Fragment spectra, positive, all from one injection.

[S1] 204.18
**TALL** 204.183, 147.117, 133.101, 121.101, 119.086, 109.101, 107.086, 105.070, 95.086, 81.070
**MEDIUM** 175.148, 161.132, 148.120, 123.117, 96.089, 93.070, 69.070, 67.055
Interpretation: Unassigned. Retention time: 5.4 min.

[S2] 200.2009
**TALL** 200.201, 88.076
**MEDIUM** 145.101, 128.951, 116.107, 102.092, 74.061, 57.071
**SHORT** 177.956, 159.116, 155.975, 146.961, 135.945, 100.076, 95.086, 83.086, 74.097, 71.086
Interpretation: By mass alone: 116.107 C6H14NO+, 102.092 C5H12NO+, 100.076 C5H10NO+, 88.076 C4H10NO+, 83.086 C6H11+, 74.097 C4H12N+, 74.061 C3H8NO+, 71.086 C5H11+. Retention time: 5.4 min.

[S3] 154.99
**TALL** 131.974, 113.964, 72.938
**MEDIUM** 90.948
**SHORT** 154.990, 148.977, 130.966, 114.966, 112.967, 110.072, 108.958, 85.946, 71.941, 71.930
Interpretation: Likely inorganic or metal-containing ion. Retention time: 5.4 min.

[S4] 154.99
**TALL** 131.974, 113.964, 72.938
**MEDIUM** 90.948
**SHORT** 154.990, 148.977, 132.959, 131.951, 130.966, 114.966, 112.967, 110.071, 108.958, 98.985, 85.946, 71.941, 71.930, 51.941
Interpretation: Likely inorganic or metal-containing ion. Retention time: 5.5 min.

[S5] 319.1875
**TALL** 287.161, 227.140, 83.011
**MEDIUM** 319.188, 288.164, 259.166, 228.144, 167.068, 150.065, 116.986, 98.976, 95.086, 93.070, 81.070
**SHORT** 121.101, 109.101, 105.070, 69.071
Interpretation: By mass alone: 95.086 C7H11+, 93.070 C7H9+, 81.070 C6H9+. Retention time: 5.5 min.

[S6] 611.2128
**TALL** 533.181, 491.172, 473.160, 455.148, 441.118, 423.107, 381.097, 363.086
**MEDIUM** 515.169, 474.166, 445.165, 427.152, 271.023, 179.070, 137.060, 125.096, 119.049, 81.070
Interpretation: By mass alone: 125.096 C8H13O+, 81.070 C6H9+. Retention time: 5.4 min.

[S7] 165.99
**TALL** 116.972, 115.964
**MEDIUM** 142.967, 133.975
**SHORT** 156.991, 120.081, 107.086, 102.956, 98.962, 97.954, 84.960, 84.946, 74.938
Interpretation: Likely inorganic or metal-containing ion. Retention time: 5.6 min.

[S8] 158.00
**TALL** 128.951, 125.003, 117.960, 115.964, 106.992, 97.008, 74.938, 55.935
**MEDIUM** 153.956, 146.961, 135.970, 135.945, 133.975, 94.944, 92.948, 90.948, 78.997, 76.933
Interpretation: Likely inorganic or metal-containing ion. A better scan would help confirm this. Retention time: 5.4 min.

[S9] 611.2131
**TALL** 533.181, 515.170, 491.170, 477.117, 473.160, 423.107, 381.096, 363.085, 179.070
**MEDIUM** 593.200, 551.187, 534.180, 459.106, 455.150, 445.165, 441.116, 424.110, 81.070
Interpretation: By mass alone: 81.070 C6H9+. Retention time: 5.6 min.

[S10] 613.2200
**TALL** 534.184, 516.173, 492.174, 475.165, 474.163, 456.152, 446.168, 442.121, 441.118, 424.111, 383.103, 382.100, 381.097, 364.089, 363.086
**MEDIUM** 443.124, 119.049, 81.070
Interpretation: By mass alone: 81.070 C6H9+. Retention time: 5.4 min.

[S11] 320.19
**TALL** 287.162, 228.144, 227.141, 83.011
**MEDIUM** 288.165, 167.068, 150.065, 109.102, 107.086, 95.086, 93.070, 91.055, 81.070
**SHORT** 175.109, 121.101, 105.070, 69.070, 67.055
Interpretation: Best ion formula, uncertain: C17H28NaO4+. What was isolated is the M+1 isotope of that ion. Retention time: 5.5 min.

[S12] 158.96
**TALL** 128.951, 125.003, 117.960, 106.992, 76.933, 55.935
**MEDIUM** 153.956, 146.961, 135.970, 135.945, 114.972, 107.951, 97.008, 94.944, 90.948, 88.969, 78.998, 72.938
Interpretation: Reads as calcium adduct ion (CaC4H2NO2Na+). Retention time: 5.4 min.

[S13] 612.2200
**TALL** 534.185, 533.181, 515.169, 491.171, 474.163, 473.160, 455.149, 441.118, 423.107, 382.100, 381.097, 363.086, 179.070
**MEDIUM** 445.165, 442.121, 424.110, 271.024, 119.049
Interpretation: No confident match or formula. Retention time: 5.4 min.

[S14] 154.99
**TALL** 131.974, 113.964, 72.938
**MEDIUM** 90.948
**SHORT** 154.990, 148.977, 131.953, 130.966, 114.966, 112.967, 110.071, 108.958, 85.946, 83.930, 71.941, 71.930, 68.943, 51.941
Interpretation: Likely inorganic or metal-containing ion. Retention time: 5.5 min.

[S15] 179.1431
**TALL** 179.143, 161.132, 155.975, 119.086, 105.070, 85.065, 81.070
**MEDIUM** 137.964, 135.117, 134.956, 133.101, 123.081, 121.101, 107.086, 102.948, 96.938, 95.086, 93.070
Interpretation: By mass alone: 161.132 C12H17+, 135.117 C10H15+, 133.101 C10H13+, 123.081 C8H11O+, 121.101 C9H13+, 119.086 C9H11+, 107.086 C8H11+, 105.070 C8H9+, 95.086 C7H11+, 93.070 C7H9+, 85.065 C5H9O+, 81.070 C6H9+. Retention time: 5.6 min.

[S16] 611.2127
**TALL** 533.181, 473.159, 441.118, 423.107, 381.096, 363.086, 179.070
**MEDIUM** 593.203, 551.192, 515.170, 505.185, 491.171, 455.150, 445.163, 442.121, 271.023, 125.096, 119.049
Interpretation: By mass alone: 125.096 C8H13O+. Retention time: 5.3 min.

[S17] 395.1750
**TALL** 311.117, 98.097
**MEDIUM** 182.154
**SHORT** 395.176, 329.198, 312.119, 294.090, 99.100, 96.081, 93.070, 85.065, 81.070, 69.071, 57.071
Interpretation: By mass alone: 98.097 C6H12N+. Retention time: 5.6 min.

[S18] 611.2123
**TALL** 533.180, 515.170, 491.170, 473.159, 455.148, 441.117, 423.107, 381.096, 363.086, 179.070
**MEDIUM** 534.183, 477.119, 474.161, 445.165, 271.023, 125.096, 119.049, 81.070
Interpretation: By mass alone: 125.096 C8H13O+, 81.070 C6H9+. Retention time: 5.5 min.

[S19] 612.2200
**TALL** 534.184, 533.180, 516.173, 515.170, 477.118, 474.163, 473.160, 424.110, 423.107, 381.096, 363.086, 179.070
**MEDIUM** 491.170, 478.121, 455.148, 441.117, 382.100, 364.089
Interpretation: Not annotated. Retention time: 5.5 min.

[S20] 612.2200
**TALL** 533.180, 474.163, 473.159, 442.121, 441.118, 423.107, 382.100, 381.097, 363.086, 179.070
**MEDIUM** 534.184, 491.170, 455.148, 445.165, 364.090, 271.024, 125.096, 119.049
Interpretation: By mass alone: 125.096 C8H13O+. Retention time: 5.3 min.

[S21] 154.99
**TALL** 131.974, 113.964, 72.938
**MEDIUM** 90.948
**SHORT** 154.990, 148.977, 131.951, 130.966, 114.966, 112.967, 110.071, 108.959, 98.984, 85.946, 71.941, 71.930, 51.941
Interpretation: Likely inorganic or metal-containing ion. Retention time: 5.6 min.

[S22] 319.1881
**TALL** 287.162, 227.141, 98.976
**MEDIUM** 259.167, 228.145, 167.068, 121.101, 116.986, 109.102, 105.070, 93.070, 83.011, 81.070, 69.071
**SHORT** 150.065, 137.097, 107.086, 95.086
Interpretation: By mass alone: 121.101 C9H13+, 109.102 C8H13+, 105.070 C8H9+, 93.070 C7H9+, 81.070 C6H9+. Retention time: 5.5 min.

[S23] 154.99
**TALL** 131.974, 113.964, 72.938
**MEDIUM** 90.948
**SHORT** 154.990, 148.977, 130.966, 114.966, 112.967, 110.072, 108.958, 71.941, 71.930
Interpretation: Likely inorganic or metal-containing ion. Retention time: 5.3 min.

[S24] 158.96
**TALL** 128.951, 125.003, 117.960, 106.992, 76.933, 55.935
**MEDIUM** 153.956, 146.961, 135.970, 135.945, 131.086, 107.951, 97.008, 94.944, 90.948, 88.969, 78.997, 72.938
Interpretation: Reads as calcium adduct ion (CaC4H2NO2Na+). Retention time: 5.5 min.

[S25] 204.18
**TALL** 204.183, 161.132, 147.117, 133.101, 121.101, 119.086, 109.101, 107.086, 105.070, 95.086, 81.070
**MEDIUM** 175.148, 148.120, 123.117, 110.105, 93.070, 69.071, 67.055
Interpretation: Not annotated. Retention time: 5.5 min.

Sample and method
Species: Euphorbiaceae
MS platform: Q-Exactive Plus
Preparation in this study: Crude EtOAc extracts of plant material; Q-Exactive Plus, data-dependent MS2, positive ionisation mode.
Run details: setting: New Caledonia; extract: ethyl acetate; material: plant crude extract; method: Q-Exactive Plus, ddMS2, positive mode
Title: New Caledonian Euphorbiaceae part1
